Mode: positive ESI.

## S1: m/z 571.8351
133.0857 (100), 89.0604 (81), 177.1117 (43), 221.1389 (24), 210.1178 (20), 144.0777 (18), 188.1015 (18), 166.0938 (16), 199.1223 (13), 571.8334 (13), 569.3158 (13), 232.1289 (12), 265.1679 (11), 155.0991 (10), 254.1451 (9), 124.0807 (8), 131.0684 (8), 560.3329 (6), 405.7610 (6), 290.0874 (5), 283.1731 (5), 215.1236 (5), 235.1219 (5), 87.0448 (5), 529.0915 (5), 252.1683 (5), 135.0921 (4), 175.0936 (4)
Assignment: By mass alone: 89.0604 C4H9O2+, 87.0448 C4H7O2+. No confident formula. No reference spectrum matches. Observed at 3.7 min.

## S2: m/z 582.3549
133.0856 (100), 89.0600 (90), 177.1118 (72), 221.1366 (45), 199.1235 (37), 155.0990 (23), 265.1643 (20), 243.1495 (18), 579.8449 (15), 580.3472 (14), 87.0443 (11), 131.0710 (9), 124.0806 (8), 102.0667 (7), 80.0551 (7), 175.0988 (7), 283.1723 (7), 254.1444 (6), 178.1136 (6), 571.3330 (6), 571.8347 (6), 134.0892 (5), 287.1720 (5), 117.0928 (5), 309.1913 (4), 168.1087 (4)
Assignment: By mass alone: 89.0600 C4H9O2+, 87.0443 C4H7O2+. No confident formula. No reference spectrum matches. Observed at 3.7 min.

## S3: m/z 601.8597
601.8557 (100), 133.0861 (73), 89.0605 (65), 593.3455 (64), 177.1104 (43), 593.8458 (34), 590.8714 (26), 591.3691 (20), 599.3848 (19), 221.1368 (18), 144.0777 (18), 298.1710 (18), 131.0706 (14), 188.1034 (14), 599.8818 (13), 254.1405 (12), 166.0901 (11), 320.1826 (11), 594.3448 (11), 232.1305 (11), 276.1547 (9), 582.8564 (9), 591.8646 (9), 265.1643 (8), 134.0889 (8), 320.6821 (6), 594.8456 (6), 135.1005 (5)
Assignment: By mass alone: 135.1005 C6H15O3+, 133.0861 C6H13O3+, 131.0706 C6H11O3+. No confident formula. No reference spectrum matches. Observed at 3.7 min.

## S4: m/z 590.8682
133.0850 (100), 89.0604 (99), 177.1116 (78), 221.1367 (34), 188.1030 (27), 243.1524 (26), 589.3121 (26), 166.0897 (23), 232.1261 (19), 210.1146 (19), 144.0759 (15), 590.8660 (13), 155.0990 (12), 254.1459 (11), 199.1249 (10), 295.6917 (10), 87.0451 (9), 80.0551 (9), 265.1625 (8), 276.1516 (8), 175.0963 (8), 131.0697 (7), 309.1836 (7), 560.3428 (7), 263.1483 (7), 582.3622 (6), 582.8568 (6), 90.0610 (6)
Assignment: By mass alone: 144.0759 C5H10N3O2+, 89.0604 C4H9O2+. No confident formula. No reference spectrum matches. Observed at 3.7 min.

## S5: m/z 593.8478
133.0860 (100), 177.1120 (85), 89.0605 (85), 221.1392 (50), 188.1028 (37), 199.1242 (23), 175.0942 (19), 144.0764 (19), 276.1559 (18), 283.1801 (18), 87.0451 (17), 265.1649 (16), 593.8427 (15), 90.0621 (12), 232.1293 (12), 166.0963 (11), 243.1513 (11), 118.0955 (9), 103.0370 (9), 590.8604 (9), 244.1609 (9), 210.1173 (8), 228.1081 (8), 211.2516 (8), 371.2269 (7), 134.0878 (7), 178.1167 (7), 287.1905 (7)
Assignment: By mass alone: 133.0860 C6H13O3+, 89.0605 C4H9O2+. No confident formula. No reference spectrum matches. Observed at 3.7 min.

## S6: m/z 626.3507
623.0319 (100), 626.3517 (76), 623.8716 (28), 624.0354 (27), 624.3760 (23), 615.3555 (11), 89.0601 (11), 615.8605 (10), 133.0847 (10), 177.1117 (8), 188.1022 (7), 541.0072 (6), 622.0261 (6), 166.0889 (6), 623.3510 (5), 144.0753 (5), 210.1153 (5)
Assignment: Best ion formula, uncertain: C32H52NO11+. This scan alone may not settle the call. Some main peaks are unassigned, so the spectrum may be mixed. Observed at 3.7 min.

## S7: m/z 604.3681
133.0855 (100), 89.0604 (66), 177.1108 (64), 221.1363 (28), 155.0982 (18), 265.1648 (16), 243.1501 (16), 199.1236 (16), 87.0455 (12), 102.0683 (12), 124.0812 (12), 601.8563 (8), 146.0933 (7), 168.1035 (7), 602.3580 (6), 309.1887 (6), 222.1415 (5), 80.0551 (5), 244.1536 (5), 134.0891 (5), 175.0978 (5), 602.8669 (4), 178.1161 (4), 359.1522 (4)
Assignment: Composition C30H54NO11+; not identified further. This scan alone may not settle the call. Confidence 0.94. Observed at 3.7 min.

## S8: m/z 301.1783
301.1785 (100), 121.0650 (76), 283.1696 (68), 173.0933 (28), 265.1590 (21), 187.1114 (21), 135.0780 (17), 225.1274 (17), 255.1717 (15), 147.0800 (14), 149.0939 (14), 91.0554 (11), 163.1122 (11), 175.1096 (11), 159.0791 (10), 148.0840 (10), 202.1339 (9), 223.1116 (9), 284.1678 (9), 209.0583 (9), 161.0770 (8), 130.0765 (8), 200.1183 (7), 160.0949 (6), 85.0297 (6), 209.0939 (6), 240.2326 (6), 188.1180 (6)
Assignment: Mass differences fit CH2O2 to 255.1717. Best ion formula, uncertain: C19H25O3+. Class: Steroids and steroid derivatives. Confidence 0.67. Observed at 3.8 min.
Chance of each structure for C19H24O3 [M+H]+: CC12C=CC(=O)C=C1CCC1C2C(O)CC2(C)C(=O)CCC12 0.14; 9alpha-hydroxyandrosta-1,4-diene-3,17-dione, CC12CCC3(O)C(CCC4=CC(=O)C=CC43C)C1CCC2=O 0.12; Testolactone, CC12CCC3C(CCC4=CC(=O)C=CC43C)C1CCC(=O)O2 0.06; CC1C(=O)C2(C)CC(O)C3C(CCC4=CC(=O)C=CC43C)C12 0.05; something else 0.63

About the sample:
Organism or sample type: Homo sapiens
Instrument: maXis impact HD
Run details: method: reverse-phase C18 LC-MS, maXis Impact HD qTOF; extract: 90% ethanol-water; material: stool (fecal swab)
Data set: American Gut Phase 1 - Metabolomics
Tags: human, stool, fecal, metabolome
MassIVE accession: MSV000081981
